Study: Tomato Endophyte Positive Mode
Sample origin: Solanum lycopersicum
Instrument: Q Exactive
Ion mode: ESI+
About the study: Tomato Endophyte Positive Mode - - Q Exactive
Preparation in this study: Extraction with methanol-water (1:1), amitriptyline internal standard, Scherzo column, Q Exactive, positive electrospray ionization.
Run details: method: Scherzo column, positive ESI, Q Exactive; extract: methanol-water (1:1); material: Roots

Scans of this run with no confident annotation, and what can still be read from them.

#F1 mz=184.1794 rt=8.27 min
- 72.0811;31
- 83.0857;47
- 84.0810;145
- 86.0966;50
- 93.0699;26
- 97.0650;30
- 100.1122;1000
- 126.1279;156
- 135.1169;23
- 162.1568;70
By mass alone: 126.1279 C8H16N+, 100.1122 C6H14N+, 84.0810 C5H10N+.

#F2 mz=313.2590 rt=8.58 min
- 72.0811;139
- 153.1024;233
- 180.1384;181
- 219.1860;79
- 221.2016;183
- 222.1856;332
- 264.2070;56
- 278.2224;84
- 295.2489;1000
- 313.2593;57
Precursor loses H2O to 295.2489. Ranked ion formulas (unconfirmed): C16H33N4O2+ 0.78. Top candidate: [M+H]+ of C16H32N4O2. Under C16H33N4O2+: fragments: 295.2489 C16H31N4O+, 278.2224 C16H28N3O+, 264.2070 C15H26N3O+, 222.1856 C14H24NO+, 221.2016 C14H25N2+, 219.1860 C14H23N2+, 180.1384 C11H18NO+, 153.1024 C8H13N2O+, 72.0811 C4H10N+.

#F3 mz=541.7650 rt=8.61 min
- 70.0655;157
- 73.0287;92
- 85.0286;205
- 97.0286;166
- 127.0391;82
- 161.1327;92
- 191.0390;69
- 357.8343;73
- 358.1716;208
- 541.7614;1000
By mass alone: 161.1327 C12H17+, 127.0391 C6H7O3+, 97.0286 C5H5O2+, 85.0286 C4H5O2+, 73.0287 C3H5O2+, 70.0655 C4H8N+.

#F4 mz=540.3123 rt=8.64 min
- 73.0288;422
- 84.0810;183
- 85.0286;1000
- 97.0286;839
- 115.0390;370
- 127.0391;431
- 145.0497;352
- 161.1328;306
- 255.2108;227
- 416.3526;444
By mass alone: 161.1328 C12H17+, 127.0391 C6H7O3+, 115.0390 C5H7O3+, 97.0286 C5H5O2+, 85.0286 C4H5O2+, 84.0810 C5H10N+, 73.0288 C3H5O2+.

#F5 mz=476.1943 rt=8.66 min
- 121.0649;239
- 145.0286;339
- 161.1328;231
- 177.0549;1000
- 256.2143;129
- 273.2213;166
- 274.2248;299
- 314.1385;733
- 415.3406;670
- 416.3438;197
By mass alone: 161.1328 C12H17+, 121.0649 C8H9O+.

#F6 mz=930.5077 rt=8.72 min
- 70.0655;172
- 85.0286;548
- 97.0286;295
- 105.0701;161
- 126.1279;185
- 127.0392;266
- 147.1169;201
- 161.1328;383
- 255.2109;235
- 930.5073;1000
Ion formula probably C46H76NO18+.
Peak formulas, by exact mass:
70.0655 C4H8N+
85.0286 C4H5O2+
97.0286 C5H5O2+
105.0701 C8H9+
126.1279 C8H16N+
127.0392 C6H7O3+
147.1169 C11H15+
161.1328 C12H17+
255.2109 C19H27+
930.5073 precursor

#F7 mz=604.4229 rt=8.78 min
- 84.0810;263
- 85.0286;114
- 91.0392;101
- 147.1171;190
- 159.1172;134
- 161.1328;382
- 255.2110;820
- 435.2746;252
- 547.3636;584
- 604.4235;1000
By mass alone: 161.1328 C12H17+, 159.1172 C12H15+, 147.1171 C11H15+, 91.0392 C3H7O3+, 85.0286 C4H5O2+, 84.0810 C5H10N+. Ranked ion formulas (unconfirmed): C35H58NO7+ 0.35.

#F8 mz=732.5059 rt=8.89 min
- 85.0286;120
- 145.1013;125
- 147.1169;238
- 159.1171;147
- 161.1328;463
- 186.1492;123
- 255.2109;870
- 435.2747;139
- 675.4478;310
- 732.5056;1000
Ion formula probably C42H70NO9+.
Peak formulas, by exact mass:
85.0286 C4H5O2+
145.1013 C11H13+
147.1169 C11H15+
159.1171 C12H15+
161.1328 C12H17+
186.1492 C10H20NO2+
255.2109 C19H27+
435.2747 C25H39O6+
675.4478 C39H63O9+ loss of C3H7N
732.5056 precursor

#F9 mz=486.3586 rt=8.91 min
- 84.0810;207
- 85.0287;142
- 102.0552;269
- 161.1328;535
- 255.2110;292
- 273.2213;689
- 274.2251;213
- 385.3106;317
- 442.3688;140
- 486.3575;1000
Ion formula probably C30H48NO4+.
Peak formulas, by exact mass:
84.0810 C5H10N+
85.0287 C4H5O2+
102.0552 C4H8NO2+
161.1328 C12H17+
255.2110 C19H27+
273.2213 C19H29O+
385.3106 C26H41O2+
442.3688 C29H48NO2+ loss of CO2
486.3575 precursor
Structure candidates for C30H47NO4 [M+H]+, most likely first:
CC(=O)OC1CCC2(C)C(CCC3C2CCC2(C)C3CC3OC4(CCC(C)CN4C=O)C(C)C32)C1, p=22%
something else, p=78%

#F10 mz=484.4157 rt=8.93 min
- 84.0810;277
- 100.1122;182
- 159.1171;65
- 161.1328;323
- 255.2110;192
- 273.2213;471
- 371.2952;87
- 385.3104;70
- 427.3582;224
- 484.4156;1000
Ranked ion formulas (unconfirmed): C32H54NO2+ 0.89. Under C32H54NO2+: fragments: 427.3582 C29H47O2+, 385.3104 C26H41O2+, 371.2952 C25H39O2+, 273.2213 C19H29O+, 255.2110 C19H27+, 161.1328 C12H17+, 159.1171 C12H15+, 100.1122 C6H14N+, 84.0810 C5H10N+.

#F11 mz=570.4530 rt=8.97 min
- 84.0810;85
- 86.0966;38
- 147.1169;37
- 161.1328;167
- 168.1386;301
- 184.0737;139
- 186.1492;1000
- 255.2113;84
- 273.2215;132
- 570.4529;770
Ion formula probably C36H60NO4+.
Peak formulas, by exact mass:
84.0810 C5H10N+
161.1328 C12H17+
168.1386 C10H18NO+
184.0737 C9H12O4+•
186.1492 C10H20NO2+
255.2113 C19H27+
273.2215 C19H29O+
570.4529 precursor

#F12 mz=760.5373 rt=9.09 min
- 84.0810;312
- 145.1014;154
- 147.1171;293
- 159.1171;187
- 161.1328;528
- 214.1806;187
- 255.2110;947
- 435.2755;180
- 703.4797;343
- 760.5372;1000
By mass alone: 161.1328 C12H17+, 159.1171 C12H15+, 147.1171 C11H15+, 145.1014 C11H13+, 84.0810 C5H10N+.

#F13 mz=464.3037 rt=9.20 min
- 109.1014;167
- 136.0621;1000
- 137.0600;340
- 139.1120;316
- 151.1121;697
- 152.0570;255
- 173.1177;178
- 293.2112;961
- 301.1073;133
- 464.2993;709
Ion formula probably C26H42NO6+.
Peak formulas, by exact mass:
109.1014 C8H13+
137.0600 C8H9O2+
139.1120 C9H15O+
151.1121 C10H15O+
173.1177 C9H17O3+
293.2112 C18H29O3+
464.2993 precursor

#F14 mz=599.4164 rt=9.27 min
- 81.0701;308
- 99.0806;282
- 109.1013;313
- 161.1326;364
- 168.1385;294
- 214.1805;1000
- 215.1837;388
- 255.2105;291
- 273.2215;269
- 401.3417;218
Ion C33H59O9+, likely [M+H]+ of C33H58O9; structure open.
Peak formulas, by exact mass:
81.0701 C6H9+
99.0806 C6H11O+
109.1013 C8H13+
161.1326 C12H17+
255.2105 C19H27+
273.2215 C19H29O+
401.3417 C27H45O2+
Structure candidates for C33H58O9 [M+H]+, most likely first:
CC(CCC(O)C(C)C1C(O)CC2C3CCC4CC(O)CCC4(C)C3CCC21C)COC1OC(CO)C(O)C(O)C1O (in silico), p=12%
something else, p=88%

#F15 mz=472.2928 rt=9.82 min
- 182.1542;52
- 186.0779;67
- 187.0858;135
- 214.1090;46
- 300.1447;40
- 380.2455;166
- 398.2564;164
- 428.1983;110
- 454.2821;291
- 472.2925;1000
Ion formula probably C25H38N5O4+.
Peak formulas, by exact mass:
182.1542 C11H20NO+
186.0779 C9H8N5+
187.0858 C9H9N5+•
214.1090 C11H12N5+
300.1447 C15H18N5O2+
380.2455 C22H30N5O+ loss of C3H8O3
398.2564 C22H32N5O2+ loss of C3H6O2
454.2821 C25H36N5O3+ loss of H2O
472.2925 precursor

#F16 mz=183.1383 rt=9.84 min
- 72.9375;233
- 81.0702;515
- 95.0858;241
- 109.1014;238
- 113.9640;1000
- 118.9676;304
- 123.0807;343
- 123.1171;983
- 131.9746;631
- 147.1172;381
Ion C11H19O2+, likely [M+H]+ of C11H18O2; structure open.
Peak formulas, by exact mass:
81.0702 C6H9+
95.0858 C7H11+ loss of C4H8O2
109.1014 C8H13+ loss of C3H6O2
123.0807 C8H11O+ loss of C3H8O
123.1171 C9H15+ loss of C2H4O2
147.1172 C11H15+ loss of 2 H2O

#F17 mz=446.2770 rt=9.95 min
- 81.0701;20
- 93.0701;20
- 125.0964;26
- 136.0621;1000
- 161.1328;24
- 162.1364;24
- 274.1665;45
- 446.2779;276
By mass alone: 136.0621 C5H6N5+. Ranked ion formulas (unconfirmed): C23H36N5O4+ 0.39.

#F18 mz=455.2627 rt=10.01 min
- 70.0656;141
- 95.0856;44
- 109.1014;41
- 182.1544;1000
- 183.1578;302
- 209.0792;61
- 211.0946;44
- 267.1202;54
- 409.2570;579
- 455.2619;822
Precursor loses CH2O2 to 409.2570. By mass alone: 70.0656 C4H8N+.

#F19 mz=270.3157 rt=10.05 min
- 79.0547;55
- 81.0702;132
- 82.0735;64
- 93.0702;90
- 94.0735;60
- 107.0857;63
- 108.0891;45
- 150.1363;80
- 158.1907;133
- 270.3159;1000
Composition C18H40N+; not identified further.

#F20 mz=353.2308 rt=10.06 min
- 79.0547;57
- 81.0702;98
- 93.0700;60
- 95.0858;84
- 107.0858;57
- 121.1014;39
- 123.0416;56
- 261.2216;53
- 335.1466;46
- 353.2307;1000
By mass alone: 121.1014 C9H13+, 107.0858 C8H11+, 95.0858 C7H11+, 93.0700 C7H9+, 81.0702 C6H9+, 79.0547 C6H7+. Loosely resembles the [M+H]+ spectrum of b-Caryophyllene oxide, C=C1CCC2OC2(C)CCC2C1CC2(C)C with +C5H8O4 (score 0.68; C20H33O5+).

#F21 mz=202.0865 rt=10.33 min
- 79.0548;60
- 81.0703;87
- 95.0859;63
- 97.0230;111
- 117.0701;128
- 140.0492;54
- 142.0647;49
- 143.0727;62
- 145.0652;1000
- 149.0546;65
Ion formula probably C12H12NO2+.
Peak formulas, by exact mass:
79.0548 C6H7+
81.0703 C6H9+
117.0701 C9H9+ loss of C3H3NO2
140.0492 C10H6N+ loss of C2H6O2
142.0647 C10H8N+ loss of C2H4O2
145.0652 C10H9O+ loss of C2H3NO

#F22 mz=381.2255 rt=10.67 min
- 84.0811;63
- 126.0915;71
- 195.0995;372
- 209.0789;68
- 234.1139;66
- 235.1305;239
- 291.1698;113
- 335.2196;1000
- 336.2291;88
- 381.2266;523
Precursor loses CH2O2 to 335.2196. By mass alone: 126.0915 C7H12NO+, 84.0811 C5H10N+. Ranked ion formulas (unconfirmed): C19H34NaO6+ 0.08.

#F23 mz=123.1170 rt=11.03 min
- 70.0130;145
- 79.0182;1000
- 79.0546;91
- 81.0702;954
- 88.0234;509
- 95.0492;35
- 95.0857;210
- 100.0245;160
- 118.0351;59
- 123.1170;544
Composition C9H15+; not identified further.

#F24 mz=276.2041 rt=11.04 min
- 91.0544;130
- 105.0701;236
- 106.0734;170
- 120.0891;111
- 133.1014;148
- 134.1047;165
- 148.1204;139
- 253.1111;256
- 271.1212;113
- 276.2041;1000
Composition C18H27O2+; not identified further. What was isolated is the M+1 isotope of that ion.

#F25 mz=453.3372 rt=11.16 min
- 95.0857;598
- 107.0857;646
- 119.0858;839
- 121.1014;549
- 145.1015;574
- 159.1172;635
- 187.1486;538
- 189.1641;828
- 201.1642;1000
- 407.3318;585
Composition C30H45O3+; not identified further. A better scan would help confirm this.
Peak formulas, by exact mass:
95.0857 C7H11+
107.0857 C8H11+
119.0858 C9H11+
121.1014 C9H13+
145.1015 C11H13+
159.1172 C12H15+
187.1486 C14H19+
189.1641 C14H21+
201.1642 C15H21+
407.3318 C29H43O+ loss of CH2O2

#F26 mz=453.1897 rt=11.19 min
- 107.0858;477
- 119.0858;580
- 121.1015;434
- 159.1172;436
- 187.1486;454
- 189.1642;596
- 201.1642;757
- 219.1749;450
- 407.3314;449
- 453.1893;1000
By mass alone: 159.1172 C12H15+, 121.1015 C9H13+, 119.0858 C9H11+, 107.0858 C8H11+. Ranked ion formulas (unconfirmed): C26H29O7+ 0.25.

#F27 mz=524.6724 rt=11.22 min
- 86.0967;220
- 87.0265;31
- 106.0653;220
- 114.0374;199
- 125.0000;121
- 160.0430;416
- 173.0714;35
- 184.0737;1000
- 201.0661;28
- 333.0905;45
By mass alone: 106.0653 C7H8N+, 86.0967 C5H12N+.

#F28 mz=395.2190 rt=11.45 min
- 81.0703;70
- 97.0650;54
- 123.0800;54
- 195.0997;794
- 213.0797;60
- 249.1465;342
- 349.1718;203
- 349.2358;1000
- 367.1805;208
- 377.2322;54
By mass alone: 97.0650 C6H9O+, 81.0703 C6H9+.

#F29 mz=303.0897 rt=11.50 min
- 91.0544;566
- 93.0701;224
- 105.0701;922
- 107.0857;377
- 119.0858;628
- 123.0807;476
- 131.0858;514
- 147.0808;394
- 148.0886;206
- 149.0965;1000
By mass alone: 149.0965 C10H13O+, 131.0858 C10H11+, 123.0807 C8H11O+, 119.0858 C9H11+, 107.0857 C8H11+, 105.0701 C8H9+, 93.0701 C7H9+, 91.0544 C7H7+. Ranked ion formulas (unconfirmed): C13H19O6S+ 0.34.

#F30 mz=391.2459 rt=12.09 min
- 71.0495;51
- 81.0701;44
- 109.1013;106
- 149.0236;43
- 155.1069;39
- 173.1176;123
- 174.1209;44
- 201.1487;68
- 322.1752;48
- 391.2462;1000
A weak lead: MG 18:3;O, C21H36O5, [M+Na]+.
Peak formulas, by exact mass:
71.0495 C4H7O+
81.0701 C6H9+
109.1013 C8H13+
149.0236 C8H5O3+
155.1069 C9H15O2+
173.1176 C9H17O3+
201.1487 C11H21O3+
391.2462 precursor

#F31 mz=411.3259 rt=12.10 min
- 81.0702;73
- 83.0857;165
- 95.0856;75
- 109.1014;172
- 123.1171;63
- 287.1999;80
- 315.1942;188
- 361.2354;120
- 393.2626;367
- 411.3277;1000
Ion formula probably C28H43O2+. May be an in-source fragment.
Peak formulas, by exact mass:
81.0702 C6H9+
83.0857 C6H11+
95.0856 C7H11+
109.1014 C8H13+
123.1171 C9H15+
287.1999 C19H27O2+
411.3277 precursor

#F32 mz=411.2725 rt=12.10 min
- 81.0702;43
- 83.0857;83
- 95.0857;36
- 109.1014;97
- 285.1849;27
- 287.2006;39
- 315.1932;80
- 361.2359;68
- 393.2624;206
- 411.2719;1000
Precursor loses H2O to 393.2624. Ranked ion formulas (unconfirmed): C21H40NaO6+ 0.76. Top candidate: [M+Na]+ of C21H40O6. Under C21H40NaO6+: assigned ions: 393.2624 C21H38NaO5+, 287.2006 C19H27O2+, 109.1014 C8H13+, 95.0857 C7H11+, 83.0857 C6H11+, 81.0702 C6H9+.

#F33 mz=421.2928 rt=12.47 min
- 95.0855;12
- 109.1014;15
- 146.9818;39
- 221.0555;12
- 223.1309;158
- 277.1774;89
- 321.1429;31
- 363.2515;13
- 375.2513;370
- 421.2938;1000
Ion formula probably C25H41O5+. A better scan would help confirm this.

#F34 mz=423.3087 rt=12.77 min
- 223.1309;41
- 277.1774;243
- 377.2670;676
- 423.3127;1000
Precursor loses C2H6O to 377.2670. Ranked ion formulas (unconfirmed): C23H44NaO5+ 0.15.
